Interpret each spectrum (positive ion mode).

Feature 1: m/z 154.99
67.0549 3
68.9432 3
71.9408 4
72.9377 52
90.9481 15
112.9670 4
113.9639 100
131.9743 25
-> Reads as inorganic or metal-containing ion. RT 6.5 min.

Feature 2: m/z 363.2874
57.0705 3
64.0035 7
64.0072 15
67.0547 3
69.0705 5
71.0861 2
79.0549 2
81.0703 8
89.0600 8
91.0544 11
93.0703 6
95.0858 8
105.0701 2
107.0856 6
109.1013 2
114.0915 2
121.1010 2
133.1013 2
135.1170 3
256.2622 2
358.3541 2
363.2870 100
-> By mass alone: 135.1170 C10H15+, 133.1013 C10H13+, 109.1013 C8H13+, 107.0856 C8H11+, 105.0701 C8H9+, 95.0858 C7H11+, 93.0703 C7H9+, 91.0544 C7H7+, 89.0600 C4H9O2+, 81.0703 C6H9+, 79.0549 C6H7+, 71.0861 C5H11+, 69.0705 C5H9+, 67.0547 C5H7+, 57.0705 C4H9+. Commonly read as 91.0544 (benzyl or tropylium), 89.0600 (polyethylene glycol unit), though other structures fit. RT 6.5 min.

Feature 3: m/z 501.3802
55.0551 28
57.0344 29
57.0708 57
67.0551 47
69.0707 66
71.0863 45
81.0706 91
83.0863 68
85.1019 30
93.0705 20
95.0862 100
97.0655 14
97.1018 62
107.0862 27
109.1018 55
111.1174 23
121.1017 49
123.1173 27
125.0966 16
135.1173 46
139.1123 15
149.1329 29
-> By mass alone: 149.1329 C11H17+, 135.1173 C10H15+, 123.1173 C9H15+, 111.1174 C8H15+, 109.1018 C8H13+, 107.0862 C8H11+, 97.1018 C7H13+, 97.0655 C6H9O+, 95.0862 C7H11+, 93.0705 C7H9+, 85.1019 C6H13+, 83.0863 C6H11+, 81.0706 C6H9+, 71.0863 C5H11+, 69.0707 C5H9+, 67.0551 C5H7+, 57.0708 C4H9+, 57.0344 C3H5O+, 55.0551 C4H7+. RT 6.6 min.

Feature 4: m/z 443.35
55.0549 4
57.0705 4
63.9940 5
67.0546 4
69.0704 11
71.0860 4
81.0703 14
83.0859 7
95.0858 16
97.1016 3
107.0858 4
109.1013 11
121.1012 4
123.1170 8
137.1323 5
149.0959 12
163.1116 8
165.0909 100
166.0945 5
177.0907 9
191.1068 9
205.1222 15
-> By mass alone: 123.1170 C9H15+, 109.1013 C8H13+, 95.0858 C7H11+, 83.0859 C6H11+, 81.0703 C6H9+, 69.0704 C5H9+. RT 6.5 min.

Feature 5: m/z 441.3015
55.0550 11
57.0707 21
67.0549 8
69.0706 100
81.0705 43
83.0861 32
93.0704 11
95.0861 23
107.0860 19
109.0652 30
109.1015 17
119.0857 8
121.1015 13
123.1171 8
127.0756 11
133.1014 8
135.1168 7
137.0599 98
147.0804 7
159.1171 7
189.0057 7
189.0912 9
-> By mass alone: 159.1171 C12H15+, 135.1168 C10H15+, 133.1014 C10H13+, 123.1171 C9H15+, 119.0857 C9H11+, 109.1015 C8H13+, 107.0860 C8H11+, 95.0861 C7H11+, 93.0704 C7H9+, 83.0861 C6H11+, 81.0705 C6H9+, 69.0706 C5H9+, 67.0549 C5H7+, 57.0707 C4H9+, 55.0550 C4H7+. RT 6.7 min.

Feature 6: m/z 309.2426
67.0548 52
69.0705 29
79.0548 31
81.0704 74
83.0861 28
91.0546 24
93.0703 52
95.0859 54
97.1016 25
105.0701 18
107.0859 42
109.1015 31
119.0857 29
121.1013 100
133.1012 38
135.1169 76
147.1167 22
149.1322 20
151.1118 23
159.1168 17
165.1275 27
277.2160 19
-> By mass alone: 149.1322 C11H17+, 147.1167 C11H15+, 135.1169 C10H15+, 133.1012 C10H13+, 119.0857 C9H11+, 109.1015 C8H13+, 107.0859 C8H11+, 105.0701 C8H9+, 97.1016 C7H13+, 95.0859 C7H11+, 93.0703 C7H9+, 91.0546 C7H7+, 83.0861 C6H11+, 81.0704 C6H9+, 79.0548 C6H7+, 69.0705 C5H9+, 67.0548 C5H7+. Commonly read as 91.0546 (benzyl or tropylium), though other structures fit. RT 6.5 min.

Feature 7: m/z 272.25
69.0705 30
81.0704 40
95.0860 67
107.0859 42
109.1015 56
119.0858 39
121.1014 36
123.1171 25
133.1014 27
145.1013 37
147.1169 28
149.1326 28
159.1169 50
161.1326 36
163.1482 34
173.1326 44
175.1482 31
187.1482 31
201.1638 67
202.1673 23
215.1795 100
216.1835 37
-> By mass alone: 69.0705 C5H9+. RT 6.5 min.

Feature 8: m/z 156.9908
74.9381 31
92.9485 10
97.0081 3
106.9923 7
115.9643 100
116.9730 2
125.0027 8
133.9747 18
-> Reads as inorganic or metal-containing ion. RT 6.5 min.

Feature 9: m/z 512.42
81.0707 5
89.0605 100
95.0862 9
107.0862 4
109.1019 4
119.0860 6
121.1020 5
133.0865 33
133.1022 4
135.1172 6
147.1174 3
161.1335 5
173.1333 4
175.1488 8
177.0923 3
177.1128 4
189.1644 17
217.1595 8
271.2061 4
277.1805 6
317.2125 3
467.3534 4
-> By mass alone: 135.1172 C10H15+, 119.0860 C9H11+, 95.0862 C7H11+, 89.0605 C4H9O2+. Commonly read as 89.0605 (polyethylene glycol unit), though other structures fit. RT 6.6 min.

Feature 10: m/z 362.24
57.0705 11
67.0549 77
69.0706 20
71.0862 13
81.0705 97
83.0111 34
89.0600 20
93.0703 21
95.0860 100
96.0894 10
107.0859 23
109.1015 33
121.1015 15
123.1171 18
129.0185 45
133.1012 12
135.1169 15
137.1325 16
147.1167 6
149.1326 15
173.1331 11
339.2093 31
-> By mass alone: 149.1326 C11H17+, 147.1167 C11H15+, 137.1325 C10H17+, 135.1169 C10H15+, 133.1012 C10H13+, 123.1171 C9H15+, 109.1015 C8H13+, 107.0859 C8H11+, 95.0860 C7H11+, 93.0703 C7H9+, 89.0600 C4H9O2+, 81.0705 C6H9+, 71.0862 C5H11+, 69.0706 C5H9+, 67.0549 C5H7+, 57.0705 C4H9+. Commonly read as 89.0600 (polyethylene glycol unit), though other structures fit. RT 6.6 min.

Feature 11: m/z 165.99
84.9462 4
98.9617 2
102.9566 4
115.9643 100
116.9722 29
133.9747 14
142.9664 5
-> Reads as inorganic or metal-containing ion. RT 6.5 min.

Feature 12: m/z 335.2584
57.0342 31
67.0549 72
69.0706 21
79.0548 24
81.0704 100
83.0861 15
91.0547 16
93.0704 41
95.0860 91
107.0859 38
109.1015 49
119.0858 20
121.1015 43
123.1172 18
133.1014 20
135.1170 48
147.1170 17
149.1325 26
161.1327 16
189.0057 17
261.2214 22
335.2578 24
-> By mass alone: 161.1327 C12H17+, 149.1325 C11H17+, 147.1170 C11H15+, 135.1170 C10H15+, 133.1014 C10H13+, 123.1172 C9H15+, 119.0858 C9H11+, 109.1015 C8H13+, 107.0859 C8H11+, 95.0860 C7H11+, 93.0704 C7H9+, 91.0547 C7H7+, 83.0861 C6H11+, 81.0704 C6H9+, 79.0548 C6H7+, 69.0706 C5H9+, 67.0549 C5H7+, 57.0342 C3H5O+. Commonly read as 91.0547 (benzyl or tropylium), though other structures fit. RT 6.5 min.

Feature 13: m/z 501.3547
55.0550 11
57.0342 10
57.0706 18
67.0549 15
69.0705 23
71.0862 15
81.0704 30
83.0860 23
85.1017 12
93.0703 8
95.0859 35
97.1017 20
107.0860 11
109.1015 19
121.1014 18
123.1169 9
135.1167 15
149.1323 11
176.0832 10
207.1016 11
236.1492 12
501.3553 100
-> By mass alone: 149.1323 C11H17+, 135.1167 C10H15+, 123.1169 C9H15+, 109.1015 C8H13+, 107.0860 C8H11+, 97.1017 C7H13+, 95.0859 C7H11+, 93.0703 C7H9+, 85.1017 C6H13+, 83.0860 C6H11+, 81.0704 C6H9+, 71.0862 C5H11+, 69.0705 C5H9+, 67.0549 C5H7+, 57.0706 C4H9+, 57.0342 C3H5O+, 55.0550 C4H7+. RT 6.5 min.

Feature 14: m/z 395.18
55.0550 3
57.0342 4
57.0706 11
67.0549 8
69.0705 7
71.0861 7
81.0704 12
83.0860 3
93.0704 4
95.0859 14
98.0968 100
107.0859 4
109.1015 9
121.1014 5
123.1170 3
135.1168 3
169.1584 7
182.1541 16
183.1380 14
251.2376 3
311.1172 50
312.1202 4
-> By mass alone: 109.1015 C8H13+, 98.0968 C6H12N+, 95.0859 C7H11+, 81.0704 C6H9+, 71.0861 C5H11+, 69.0705 C5H9+, 67.0549 C5H7+, 57.0706 C4H9+. RT 6.5 min.

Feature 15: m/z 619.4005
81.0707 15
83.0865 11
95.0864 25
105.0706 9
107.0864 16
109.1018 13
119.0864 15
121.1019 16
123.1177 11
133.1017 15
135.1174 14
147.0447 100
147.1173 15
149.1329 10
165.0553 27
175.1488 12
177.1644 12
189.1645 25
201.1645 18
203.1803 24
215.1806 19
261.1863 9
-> By mass alone: 149.1329 C11H17+, 147.1173 C11H15+, 135.1174 C10H15+, 133.1017 C10H13+, 123.1177 C9H15+, 119.0864 C9H11+, 109.1018 C8H13+, 107.0864 C8H11+, 105.0706 C8H9+, 95.0864 C7H11+, 83.0865 C6H11+, 81.0707 C6H9+. RT 6.6 min.

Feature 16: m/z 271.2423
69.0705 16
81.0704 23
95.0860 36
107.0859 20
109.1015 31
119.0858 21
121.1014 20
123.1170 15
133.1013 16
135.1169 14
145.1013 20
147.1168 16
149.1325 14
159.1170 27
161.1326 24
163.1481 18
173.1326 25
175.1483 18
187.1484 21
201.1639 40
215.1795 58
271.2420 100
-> By mass alone: 173.1326 C13H17+, 163.1481 C12H19+, 161.1326 C12H17+, 159.1170 C12H15+, 149.1325 C11H17+, 147.1168 C11H15+, 145.1013 C11H13+, 135.1169 C10H15+, 133.1013 C10H13+, 123.1170 C9H15+, 119.0858 C9H11+, 109.1015 C8H13+, 107.0859 C8H11+, 95.0860 C7H11+, 81.0704 C6H9+, 69.0705 C5H9+. RT 6.5 min.

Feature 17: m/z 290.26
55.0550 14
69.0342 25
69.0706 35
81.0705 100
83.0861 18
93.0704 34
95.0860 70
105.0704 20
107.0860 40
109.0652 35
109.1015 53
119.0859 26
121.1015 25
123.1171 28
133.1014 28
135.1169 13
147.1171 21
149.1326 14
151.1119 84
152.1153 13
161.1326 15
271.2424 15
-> By mass alone: 161.1326 C12H17+, 149.1326 C11H17+, 147.1171 C11H15+, 135.1169 C10H15+, 133.1014 C10H13+, 123.1171 C9H15+, 119.0859 C9H11+, 109.1015 C8H13+, 107.0860 C8H11+, 105.0704 C8H9+, 95.0860 C7H11+, 93.0704 C7H9+, 83.0861 C6H11+, 81.0705 C6H9+, 69.0706 C5H9+, 69.0342 C4H5O+, 55.0550 C4H7+. RT 6.6 min.

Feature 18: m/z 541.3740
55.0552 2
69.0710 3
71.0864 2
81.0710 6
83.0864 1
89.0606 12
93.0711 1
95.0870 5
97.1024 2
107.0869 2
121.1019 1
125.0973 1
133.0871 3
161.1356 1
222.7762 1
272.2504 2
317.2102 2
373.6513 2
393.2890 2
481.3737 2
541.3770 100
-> By mass alone: 133.0871 C6H13O3+, 125.0973 C8H13O+, 107.0869 C8H11+, 97.1024 C7H13+, 93.0711 C7H9+, 89.0606 C4H9O2+, 83.0864 C6H11+, 81.0710 C6H9+, 71.0864 C5H11+, 69.0710 C5H9+, 55.0552 C4H7+. Commonly read as 133.0871 (polyethylene glycol unit), 89.0606 (polyethylene glycol unit), though other structures fit. RT 6.6 min.

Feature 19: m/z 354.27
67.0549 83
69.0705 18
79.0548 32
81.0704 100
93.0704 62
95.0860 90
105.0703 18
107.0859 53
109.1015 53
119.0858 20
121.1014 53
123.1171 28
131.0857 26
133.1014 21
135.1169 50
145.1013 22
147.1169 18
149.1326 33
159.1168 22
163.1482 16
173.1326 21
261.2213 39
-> By mass alone: 149.1326 C11H17+, 147.1169 C11H15+, 145.1013 C11H13+, 135.1169 C10H15+, 133.1014 C10H13+, 131.0857 C10H11+, 123.1171 C9H15+, 119.0858 C9H11+, 109.1015 C8H13+, 107.0859 C8H11+, 105.0703 C8H9+, 95.0860 C7H11+, 93.0704 C7H9+, 81.0704 C6H9+, 79.0548 C6H7+, 69.0705 C5H9+, 67.0549 C5H7+. RT 6.5 min.

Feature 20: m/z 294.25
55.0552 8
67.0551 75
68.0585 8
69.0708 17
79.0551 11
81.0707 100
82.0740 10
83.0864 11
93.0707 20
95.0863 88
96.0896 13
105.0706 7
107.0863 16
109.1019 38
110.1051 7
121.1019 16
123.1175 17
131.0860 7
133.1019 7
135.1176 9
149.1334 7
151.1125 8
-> Best ion formula, uncertain: C19H33O2+. The selected precursor is its M+1 isotope peak. RT 6.6 min.

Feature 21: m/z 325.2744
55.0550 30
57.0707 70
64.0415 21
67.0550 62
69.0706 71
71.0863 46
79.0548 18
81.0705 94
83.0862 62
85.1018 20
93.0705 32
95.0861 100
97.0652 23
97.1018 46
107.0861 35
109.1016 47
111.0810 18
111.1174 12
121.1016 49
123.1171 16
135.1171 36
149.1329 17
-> By mass alone: 149.1329 C11H17+, 135.1171 C10H15+, 123.1171 C9H15+, 111.1174 C8H15+, 111.0810 C7H11O+, 109.1016 C8H13+, 107.0861 C8H11+, 97.1018 C7H13+, 95.0861 C7H11+, 93.0705 C7H9+, 85.1018 C6H13+, 83.0862 C6H11+, 81.0705 C6H9+, 79.0548 C6H7+, 71.0863 C5H11+, 69.0706 C5H9+, 67.0550 C5H7+, 57.0707 C4H9+, 55.0550 C4H7+. RT 6.7 min.

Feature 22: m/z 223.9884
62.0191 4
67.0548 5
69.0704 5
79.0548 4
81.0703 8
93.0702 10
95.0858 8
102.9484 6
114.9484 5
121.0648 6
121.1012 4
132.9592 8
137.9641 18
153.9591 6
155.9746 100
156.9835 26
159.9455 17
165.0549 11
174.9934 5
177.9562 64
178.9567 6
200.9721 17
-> Reads as inorganic or metal-containing ion. RT 6.5 min.

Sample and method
Organism or sample type: Euphorbiaceae
Mass spectrometer: Q-Exactive Plus
Preparation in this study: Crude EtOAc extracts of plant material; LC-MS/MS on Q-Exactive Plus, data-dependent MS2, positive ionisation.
Material: plant crude extract
Setting: New Caledonia
Method: Q-Exactive Plus, ddMS2, positive mode
Extract: ethyl acetate
Title: New Caledonian Euphorbiaceae part2
Accession: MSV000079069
